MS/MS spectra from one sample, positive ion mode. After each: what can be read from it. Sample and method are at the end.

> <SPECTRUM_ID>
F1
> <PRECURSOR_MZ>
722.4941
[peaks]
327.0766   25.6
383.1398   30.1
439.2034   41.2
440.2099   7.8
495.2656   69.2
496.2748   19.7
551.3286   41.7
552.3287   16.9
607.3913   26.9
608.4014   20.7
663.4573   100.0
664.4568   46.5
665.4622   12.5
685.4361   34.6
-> Ion formula probably C44H69NO5P+. Observed at 9.5 min.
Assigned peaks: 663.4573 = C42H64O4P+; 607.3913 = C38H56O4P+; 552.3287 = C33H47NO4P+; 551.3286 = C34H48O4P+; 495.2656 = C30H40O4P+; 439.2034 = C26H32O4P+

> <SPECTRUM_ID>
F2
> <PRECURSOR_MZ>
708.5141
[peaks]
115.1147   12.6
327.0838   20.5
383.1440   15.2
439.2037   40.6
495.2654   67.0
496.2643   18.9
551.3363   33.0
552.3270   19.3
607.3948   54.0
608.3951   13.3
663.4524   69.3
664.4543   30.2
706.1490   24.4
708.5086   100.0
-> Ranked ion formulas (unconfirmed): C37H75NO9P+ (score 0.27, explains 80%). Losses from the precursor: C2H7N to 663.4524. Observed at 9.5 min.

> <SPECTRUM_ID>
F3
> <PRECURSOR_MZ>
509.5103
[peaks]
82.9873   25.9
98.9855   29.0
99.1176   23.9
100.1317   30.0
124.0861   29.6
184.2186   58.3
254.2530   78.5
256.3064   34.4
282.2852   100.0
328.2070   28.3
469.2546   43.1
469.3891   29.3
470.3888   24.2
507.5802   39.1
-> Low-mass fragments fit 99.1176 C7H15+. Observed at 9.7 min.

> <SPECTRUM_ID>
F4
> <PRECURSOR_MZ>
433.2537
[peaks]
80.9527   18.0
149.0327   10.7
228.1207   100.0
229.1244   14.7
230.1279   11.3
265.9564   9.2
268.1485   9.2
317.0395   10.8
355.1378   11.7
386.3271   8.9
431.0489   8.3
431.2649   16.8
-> Ion formula probably C18H38N2NaO8+. This ion alone may not settle the call. Observed at 9.8 min.
Assigned peaks: 268.1485 = C12H23NNaO4+

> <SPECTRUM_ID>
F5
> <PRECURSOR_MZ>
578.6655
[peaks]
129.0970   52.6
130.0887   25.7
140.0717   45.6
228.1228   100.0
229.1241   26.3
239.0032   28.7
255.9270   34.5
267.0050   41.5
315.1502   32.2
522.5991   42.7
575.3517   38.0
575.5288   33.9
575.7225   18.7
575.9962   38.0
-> Ion formula probably C40H84N+. A better scan would help confirm this. Observed at 9.8 min.

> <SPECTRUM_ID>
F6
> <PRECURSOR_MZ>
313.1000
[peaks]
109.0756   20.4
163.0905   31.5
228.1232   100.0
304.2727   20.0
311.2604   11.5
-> Ranked ion formulas (unconfirmed): C17H17N2O2S+ (score 0.29, explains 72%). Observed at 9.8 min.

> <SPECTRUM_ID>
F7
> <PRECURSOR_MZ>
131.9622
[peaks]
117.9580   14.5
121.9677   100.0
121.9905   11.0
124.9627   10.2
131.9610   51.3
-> Likely inorganic or metal-containing ion. A better scan would help confirm this. Observed at 9.9 min.

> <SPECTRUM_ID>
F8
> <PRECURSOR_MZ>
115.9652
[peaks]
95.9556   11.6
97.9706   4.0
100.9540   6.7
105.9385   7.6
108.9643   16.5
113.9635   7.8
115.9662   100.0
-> Likely inorganic or metal-containing ion. A better scan would help confirm this. Observed at 10.0 min.

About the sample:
Acquired on: maXis
Preparation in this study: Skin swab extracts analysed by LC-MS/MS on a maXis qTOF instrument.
Run type: pooled QC
Title: skin swabs
Tags: skin swabs, lesions
